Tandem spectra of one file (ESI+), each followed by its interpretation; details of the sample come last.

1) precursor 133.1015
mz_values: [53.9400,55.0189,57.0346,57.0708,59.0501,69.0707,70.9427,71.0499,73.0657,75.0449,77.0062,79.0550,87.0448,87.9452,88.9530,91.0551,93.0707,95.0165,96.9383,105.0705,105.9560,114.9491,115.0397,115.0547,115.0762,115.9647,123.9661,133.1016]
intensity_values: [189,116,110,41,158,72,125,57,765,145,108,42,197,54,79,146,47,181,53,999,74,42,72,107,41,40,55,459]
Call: Composition C10H13+; not identified further. Retention 327 s.

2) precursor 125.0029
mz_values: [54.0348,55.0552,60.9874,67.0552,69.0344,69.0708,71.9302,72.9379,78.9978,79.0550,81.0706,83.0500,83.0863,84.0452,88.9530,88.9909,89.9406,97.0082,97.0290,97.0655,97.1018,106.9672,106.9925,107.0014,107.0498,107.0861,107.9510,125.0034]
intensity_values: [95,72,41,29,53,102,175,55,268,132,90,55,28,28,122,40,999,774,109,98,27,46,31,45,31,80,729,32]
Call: Neutral losses: CO to 97.0082, CH2O2 to 78.9978. Formula: undetermined. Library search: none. Retention 328 s.

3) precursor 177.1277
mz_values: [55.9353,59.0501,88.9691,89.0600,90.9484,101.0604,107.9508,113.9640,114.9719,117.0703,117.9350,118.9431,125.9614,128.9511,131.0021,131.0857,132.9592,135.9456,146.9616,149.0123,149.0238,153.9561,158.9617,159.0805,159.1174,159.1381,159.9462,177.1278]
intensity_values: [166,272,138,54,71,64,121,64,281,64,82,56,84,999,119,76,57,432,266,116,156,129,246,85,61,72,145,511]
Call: Tentative composition C12H17O+. The call may need more than this one scan. Much of the strong signal is not assigned to this ion. Retention 329 s.

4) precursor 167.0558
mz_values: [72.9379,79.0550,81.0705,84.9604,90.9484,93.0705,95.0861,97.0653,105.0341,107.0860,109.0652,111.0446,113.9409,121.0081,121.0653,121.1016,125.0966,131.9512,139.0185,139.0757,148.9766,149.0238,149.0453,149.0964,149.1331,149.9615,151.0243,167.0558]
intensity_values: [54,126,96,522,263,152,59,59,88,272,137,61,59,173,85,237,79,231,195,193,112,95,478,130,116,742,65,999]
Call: Tentative composition C5H11O6+. Another ion of the same compound would help confirm this. Much of the strong signal is not assigned to this ion. Retention 331 s.

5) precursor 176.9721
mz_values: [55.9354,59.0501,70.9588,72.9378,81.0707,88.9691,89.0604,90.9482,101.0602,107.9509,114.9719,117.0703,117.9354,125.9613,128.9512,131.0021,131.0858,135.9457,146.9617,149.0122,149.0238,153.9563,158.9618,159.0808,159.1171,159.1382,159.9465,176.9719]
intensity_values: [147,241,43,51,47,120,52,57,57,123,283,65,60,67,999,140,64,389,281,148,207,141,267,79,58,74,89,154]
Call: Likely inorganic or metal-containing ion. Retention 335 s.

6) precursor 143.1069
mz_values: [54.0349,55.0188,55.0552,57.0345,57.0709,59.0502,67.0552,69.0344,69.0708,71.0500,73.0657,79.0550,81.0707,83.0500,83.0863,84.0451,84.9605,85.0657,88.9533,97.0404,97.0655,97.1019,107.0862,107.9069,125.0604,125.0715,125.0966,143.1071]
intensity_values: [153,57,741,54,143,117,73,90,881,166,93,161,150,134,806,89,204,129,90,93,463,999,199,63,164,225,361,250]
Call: Likely formula C8H14O2 ([M+H]+, ion C8H15O2+). Retention 341 s.
Peak formulas, by exact mass: 55.0188: C3H3O+ (loss of C5H12O); 55.0552: C4H7+ (loss of C4H8O2); 57.0345: C3H5O+ (loss of C5H10O); 57.0709: C4H9+ (loss of C4H6O2); 59.0502: C3H7O+ (loss of C5H8O); 67.0552: C5H7+ (loss of C3H8O2); 69.0344: C4H5O+ (loss of C4H10O); 69.0708: C5H9+ (loss of C3H6O2); 71.0500: C4H7O+ (loss of C4H8O); 73.0657: C4H9O+ (loss of C4H6O); 79.0550: C6H7+ (loss of C2H8O2); 81.0707: C6H9+ (loss of C2H6O2); 83.0500: C5H7O+ (loss of C3H8O); 83.0863: C6H11+ (loss of C2H4O2); 85.0657: C5H9O+ (loss of C3H6O); 97.0655: C6H9O+ (loss of C2H6O); 97.1019: C7H13+ (loss of CH2O2); 107.0862: C8H11+ (loss of 2 H2O); 125.0966: C8H13O+ (loss of H2O); 143.1071: precursor

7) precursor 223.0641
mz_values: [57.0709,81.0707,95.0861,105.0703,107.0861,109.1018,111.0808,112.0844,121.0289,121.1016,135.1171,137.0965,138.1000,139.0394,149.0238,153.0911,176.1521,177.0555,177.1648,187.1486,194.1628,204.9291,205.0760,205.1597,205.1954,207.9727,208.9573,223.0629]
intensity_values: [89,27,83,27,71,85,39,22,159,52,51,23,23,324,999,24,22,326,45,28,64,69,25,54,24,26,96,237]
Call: Fragments with one fitting formula: 107.0861 C8H11+, 95.0861 C7H11+, 57.0709 C4H9+. Formula: undetermined. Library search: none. Retention 342 s.

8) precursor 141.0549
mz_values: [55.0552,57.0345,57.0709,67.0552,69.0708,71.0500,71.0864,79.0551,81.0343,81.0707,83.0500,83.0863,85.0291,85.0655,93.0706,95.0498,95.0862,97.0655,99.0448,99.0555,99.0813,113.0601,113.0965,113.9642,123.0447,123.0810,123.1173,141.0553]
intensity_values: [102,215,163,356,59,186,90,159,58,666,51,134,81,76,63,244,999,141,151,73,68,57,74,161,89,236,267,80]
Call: Composition C7H9O3+; not identified further. Retention 342 s.
Peak formulas, by exact mass: 55.0552: C4H7+ (loss of C3H2O3); 57.0345: C3H5O+ (loss of C4H4O2); 57.0709: C4H9+ (loss of C3O3); 67.0552: C5H7+ (loss of C2H2O3); 69.0708: C5H9+ (loss of C2O3); 71.0500: C4H7O+ (loss of C3H2O2); 79.0551: C6H7+ (loss of CH2O3); 81.0343: C5H5O+ (loss of C2H4O2); 83.0500: C5H7O+ (loss of C2H2O2); 85.0291: C4H5O2+ (loss of C3H4O); 85.0655: C5H9O+ (loss of C2O2); 95.0498: C6H7O+ (loss of CH2O2); 97.0655: C6H9O+ (loss of CO2); 99.0448: C5H7O2+ (loss of C2H2O); 113.0601: C6H9O2+ (loss of CO); 123.0447: C7H7O2+ (loss of H2O); 141.0553: precursor

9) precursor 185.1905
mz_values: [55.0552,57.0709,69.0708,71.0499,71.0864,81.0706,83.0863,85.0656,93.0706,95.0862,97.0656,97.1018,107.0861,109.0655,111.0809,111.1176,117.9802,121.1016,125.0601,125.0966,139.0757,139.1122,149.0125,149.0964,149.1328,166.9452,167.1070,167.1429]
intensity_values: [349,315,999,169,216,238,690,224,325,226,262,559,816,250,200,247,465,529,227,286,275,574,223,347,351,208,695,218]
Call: Likely formula C12H24O ([M+H]+, ion C12H25O+). Much of the strong signal is not assigned to this ion. Retention 344 s.

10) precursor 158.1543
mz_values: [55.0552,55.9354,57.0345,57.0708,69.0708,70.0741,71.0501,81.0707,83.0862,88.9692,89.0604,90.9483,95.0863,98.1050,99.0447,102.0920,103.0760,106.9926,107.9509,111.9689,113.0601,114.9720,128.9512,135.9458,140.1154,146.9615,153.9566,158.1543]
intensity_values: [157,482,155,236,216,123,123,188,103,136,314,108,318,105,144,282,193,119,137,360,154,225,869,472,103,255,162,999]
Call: Tentative composition C9H20NO+. Much of the strong signal is not assigned to this ion. Retention 345 s.

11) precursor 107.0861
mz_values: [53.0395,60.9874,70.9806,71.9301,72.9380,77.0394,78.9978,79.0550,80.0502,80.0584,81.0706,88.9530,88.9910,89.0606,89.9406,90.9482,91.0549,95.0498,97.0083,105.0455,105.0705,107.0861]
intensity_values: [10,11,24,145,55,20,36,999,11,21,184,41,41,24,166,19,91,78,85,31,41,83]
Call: Tentative composition C8H11+. The call may need more than this one scan. Retention 345 s.
Peak formulas, by exact mass: 79.0550: C6H7+ (loss of C2H4); 81.0706: C6H9+ (loss of C2H2); 91.0549: C7H7+ (loss of CH4); 107.0861: precursor

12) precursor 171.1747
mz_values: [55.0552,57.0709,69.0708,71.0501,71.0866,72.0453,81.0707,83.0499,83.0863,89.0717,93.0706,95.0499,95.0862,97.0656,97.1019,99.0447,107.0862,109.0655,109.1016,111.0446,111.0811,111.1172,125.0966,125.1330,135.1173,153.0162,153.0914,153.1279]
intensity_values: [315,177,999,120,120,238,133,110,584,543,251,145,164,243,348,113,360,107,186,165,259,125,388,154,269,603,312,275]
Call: Likely formula C11H22O ([M+H]+, ion C11H23O+). Retention 353 s.

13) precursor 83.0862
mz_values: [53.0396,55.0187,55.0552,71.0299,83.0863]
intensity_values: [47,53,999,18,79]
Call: Tentative composition C6H11+. Retention 353 s.
Peak formulas, by exact mass: 53.0396: C4H5+ (loss of C2H6); 55.0552: C4H7+ (loss of C2H4); 83.0863: precursor

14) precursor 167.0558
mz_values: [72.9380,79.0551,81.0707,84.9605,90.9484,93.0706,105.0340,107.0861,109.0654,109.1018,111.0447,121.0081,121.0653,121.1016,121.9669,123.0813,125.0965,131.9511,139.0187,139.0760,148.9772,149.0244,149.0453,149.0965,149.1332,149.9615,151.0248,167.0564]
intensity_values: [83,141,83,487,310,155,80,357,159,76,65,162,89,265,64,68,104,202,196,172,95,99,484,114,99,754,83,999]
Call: Tentative composition C5H11O6+. Another ion of the same compound would help confirm this. Much of the strong signal is not assigned to this ion. Retention 361 s.

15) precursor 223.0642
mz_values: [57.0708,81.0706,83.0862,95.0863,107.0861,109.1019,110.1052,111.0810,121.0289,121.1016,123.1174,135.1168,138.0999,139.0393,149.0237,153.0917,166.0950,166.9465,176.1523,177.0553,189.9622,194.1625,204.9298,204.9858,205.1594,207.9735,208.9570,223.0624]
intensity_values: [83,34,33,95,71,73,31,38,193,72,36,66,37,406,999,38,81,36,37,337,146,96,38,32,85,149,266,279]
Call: Fragments with one fitting formula: 107.0861 C8H11+, 95.0863 C7H11+, 57.0708 C4H9+. Formula: undetermined. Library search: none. Retention 363 s.

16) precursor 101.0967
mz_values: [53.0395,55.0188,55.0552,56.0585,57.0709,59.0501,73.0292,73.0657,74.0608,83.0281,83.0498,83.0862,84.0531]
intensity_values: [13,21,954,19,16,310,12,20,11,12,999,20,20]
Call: Likely formula C6H12O ([M+H]+, ion C6H13O+). Retention 363 s.
Possible structures for C6H12O [M+H]+ (probability): 3-Hexen-1-ol, CCC=CCCO, p=0.27; 1-hexen-3-ol, C=CC(O)CCC, p=0.07; Methyl isobutyl ketone, CC(=O)CC(C)C, p=0.06; 3-Methyl-1-penten-3-ol, C=CC(C)(O)CC, p=0.05; something else, p=0.55
Peak formulas, by exact mass: 55.0552: C4H7+ (loss of C2H6O); 59.0501: C3H7O+ (loss of C3H6)

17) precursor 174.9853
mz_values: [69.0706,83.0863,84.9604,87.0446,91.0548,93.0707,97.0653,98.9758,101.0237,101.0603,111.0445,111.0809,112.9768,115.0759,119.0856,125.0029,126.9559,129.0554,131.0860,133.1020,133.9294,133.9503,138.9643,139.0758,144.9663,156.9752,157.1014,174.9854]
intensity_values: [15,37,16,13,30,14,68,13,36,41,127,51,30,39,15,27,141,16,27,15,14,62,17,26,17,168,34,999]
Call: Neutral losses: H2O to 156.9752. Formula: undetermined. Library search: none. Retention 365 s.

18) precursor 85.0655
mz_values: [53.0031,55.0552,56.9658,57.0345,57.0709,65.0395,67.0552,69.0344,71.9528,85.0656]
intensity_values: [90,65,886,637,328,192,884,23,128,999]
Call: Likely formula C5H8O ([M+H]+, ion C5H9O+). Retention 370 s.
Possible structures for C5H8O [M+H]+ (probability): Cyclopentanone, O=C1CCCC1, p=0.25; something else, p=0.75
Peak formulas, by exact mass: 55.0552: C4H7+ (loss of CH2O); 57.0345: C3H5O+ (loss of C2H4); 57.0709: C4H9+ (loss of CO); 67.0552: C5H7+ (loss of H2O); 85.0656: precursor

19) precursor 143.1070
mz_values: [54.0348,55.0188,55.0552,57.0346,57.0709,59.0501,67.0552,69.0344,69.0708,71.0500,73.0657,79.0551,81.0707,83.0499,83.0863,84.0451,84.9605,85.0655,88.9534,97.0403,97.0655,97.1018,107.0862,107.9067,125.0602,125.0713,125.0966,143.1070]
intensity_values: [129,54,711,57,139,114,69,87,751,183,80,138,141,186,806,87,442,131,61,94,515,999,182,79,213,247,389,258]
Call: Likely formula C8H14O2 ([M+H]+, ion C8H15O2+). Retention 373 s.
Peak formulas, by exact mass: 55.0188: C3H3O+ (loss of C5H12O); 55.0552: C4H7+ (loss of C4H8O2); 57.0346: C3H5O+ (loss of C5H10O); 57.0709: C4H9+ (loss of C4H6O2); 59.0501: C3H7O+ (loss of C5H8O); 67.0552: C5H7+ (loss of C3H8O2); 69.0344: C4H5O+ (loss of C4H10O); 69.0708: C5H9+ (loss of C3H6O2); 71.0500: C4H7O+ (loss of C4H8O); 73.0657: C4H9O+ (loss of C4H6O); 79.0551: C6H7+ (loss of C2H8O2); 81.0707: C6H9+ (loss of C2H6O2); 83.0499: C5H7O+ (loss of C3H8O); 83.0863: C6H11+ (loss of C2H4O2); 85.0655: C5H9O+ (loss of C3H6O); 97.0655: C6H9O+ (loss of C2H6O); 97.1018: C7H13+ (loss of CH2O2); 107.0862: C8H11+ (loss of 2 H2O); 125.0966: C8H13O+ (loss of H2O); 143.1070: precursor

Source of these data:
Source given for the study: C57BL/6
Instrument: Q-Exactive
Study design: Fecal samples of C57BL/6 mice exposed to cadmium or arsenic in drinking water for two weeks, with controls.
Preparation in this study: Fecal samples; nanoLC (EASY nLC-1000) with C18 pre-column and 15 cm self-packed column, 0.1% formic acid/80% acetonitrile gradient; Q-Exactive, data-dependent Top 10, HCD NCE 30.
Method: nanoLC Q-Exactive positive DDA
Data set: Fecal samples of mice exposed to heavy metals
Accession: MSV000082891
